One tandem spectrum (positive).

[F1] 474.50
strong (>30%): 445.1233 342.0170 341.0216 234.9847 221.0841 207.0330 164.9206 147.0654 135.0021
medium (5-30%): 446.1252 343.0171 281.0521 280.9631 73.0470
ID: Reads as siloxane background ion. This scan alone may not settle the call. tR 164 s.

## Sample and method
Species: Homo sapiens
MS platform: TripleTOF 5600+
This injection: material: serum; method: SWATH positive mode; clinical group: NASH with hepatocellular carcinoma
Project: Metabolomics and Lipidomics Screening Reveal Reprogrammed Signaling Pathways toward Cancer Development in Non-Alcoholic Steatohepatitis
Accession: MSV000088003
